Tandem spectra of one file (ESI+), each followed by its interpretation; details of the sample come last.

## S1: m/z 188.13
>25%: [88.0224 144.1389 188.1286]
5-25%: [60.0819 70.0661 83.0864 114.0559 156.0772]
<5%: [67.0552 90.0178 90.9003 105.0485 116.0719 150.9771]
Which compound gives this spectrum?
Low-mass fragments fit 144.1389 C8H18NO+, 114.0559 C5H8NO2+, 83.0864 C6H11+, 70.0661 C4H8N+. Retention 8.0 min.

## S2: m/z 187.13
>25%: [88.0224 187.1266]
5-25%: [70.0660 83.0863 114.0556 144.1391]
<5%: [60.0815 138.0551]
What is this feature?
No annotation. Retention 8.0 min.

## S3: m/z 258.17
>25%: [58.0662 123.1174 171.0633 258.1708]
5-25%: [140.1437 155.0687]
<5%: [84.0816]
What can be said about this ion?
Low-mass fragments fit 140.1437 C9H18N+, 123.1174 C9H15+, 58.0662 C3H8N+. Retention 8.0 min.

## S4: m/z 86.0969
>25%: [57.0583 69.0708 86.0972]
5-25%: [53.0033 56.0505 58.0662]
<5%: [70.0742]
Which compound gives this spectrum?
Low-mass fragments fit 69.0708 C5H9+, 56.0505 C3H6N+. Retention 8.1 min.

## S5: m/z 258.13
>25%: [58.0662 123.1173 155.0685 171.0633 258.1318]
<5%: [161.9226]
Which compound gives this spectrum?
Low-mass fragments fit 58.0662 C3H8N+. Retention 8.1 min.

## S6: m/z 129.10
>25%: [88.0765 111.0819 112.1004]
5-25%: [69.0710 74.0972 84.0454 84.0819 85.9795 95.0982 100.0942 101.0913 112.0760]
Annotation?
Low-mass fragments fit 74.0972 C4H12N+. Retention 8.1 min.

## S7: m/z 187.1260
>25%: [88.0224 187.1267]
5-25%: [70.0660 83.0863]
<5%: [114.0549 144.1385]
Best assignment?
Low-mass fragments fit 83.0863 C6H11+, 70.0660 C4H8N+. Retention 8.1 min.

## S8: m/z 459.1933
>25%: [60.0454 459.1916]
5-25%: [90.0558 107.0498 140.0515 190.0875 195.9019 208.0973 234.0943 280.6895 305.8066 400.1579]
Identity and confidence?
Low-mass fragments fit 107.0498 C7H7O+, 90.0558 C3H8NO2+, 60.0454 C2H6NO+. Retention 8.2 min.

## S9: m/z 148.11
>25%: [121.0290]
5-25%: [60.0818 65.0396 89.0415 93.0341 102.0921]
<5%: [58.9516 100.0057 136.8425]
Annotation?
Low-mass fragments fit 102.0921 C5H12NO+, 60.0818 C3H10N+. Retention 8.2 min.

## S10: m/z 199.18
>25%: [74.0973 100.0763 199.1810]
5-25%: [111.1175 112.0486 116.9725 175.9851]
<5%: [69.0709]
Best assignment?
Low-mass fragments fit 111.1175 C8H15+, 100.0763 C5H10NO+, 74.0973 C4H12N+. Retention 8.2 min.

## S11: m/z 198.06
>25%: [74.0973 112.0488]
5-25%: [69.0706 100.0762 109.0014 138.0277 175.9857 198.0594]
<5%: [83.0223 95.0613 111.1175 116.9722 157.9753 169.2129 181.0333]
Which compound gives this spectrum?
Low-mass fragments fit 100.0762 C5H10NO+, 69.0706 C5H9+. Retention 8.2 min.

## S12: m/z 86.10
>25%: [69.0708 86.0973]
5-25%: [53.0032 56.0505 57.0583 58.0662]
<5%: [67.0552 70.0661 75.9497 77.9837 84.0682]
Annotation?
Unknown. Retention 8.2 min.

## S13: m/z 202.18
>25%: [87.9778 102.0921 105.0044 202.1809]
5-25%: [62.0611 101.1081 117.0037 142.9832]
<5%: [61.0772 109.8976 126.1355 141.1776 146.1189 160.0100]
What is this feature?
Low-mass fragments fit 102.0921 C5H12NO+, 62.0611 C2H8NO+. Retention 8.3 min.

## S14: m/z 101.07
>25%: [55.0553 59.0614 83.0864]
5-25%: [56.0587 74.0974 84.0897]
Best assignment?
Low-mass fragments fit 59.0614 C2H7N2+. Retention 8.3 min.

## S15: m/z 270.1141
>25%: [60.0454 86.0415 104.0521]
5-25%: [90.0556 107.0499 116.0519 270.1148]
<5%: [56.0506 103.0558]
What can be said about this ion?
Low-mass fragments fit 107.0499 C7H7O+, 90.0556 C3H8NO2+, 60.0454 C2H6NO+. Retention 8.3 min.

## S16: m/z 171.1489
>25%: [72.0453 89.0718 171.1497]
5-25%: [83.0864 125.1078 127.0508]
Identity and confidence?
Low-mass fragments fit 125.1078 C7H13N2+, 89.0718 C3H9N2O+, 83.0864 C6H11+, 72.0453 C3H6NO+. Retention 8.3 min.

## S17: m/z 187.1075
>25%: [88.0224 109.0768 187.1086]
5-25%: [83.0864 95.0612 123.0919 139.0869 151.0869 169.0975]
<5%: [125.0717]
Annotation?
Low-mass fragments fit 123.0919 C7H11N2+, 109.0768 C6H9N2+, 95.0612 C5H7N2+, 83.0864 C6H11+. Retention 8.3 min.

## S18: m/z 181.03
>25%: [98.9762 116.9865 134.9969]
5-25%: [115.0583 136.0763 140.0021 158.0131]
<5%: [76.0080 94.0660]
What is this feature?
Likely calcium adduct ion: CaC9H10Na+. (p = 0.95). Retention 8.3 min.

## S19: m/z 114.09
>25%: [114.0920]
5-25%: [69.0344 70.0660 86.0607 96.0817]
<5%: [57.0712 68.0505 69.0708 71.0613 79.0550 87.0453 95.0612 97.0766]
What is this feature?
Low-mass fragments fit 86.0607 C4H8NO+, 71.0613 C3H7N2+, 70.0660 C4H8N+, 68.0505 C4H6N+. Retention 8.3 min.

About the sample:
Organism or sample type: Geodermatophilaceae_bacterium
Acquired on: Q Exactive
Study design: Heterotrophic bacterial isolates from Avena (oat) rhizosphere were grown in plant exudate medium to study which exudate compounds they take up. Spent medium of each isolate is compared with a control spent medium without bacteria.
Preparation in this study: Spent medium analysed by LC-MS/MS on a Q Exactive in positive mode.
Method: Q Exactive, positive mode, LC-MS/MS
Strain: URHA0031
Treatment: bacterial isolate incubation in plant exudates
Material: spent medium
Dataset: Avena isolates exudates uptake
Repository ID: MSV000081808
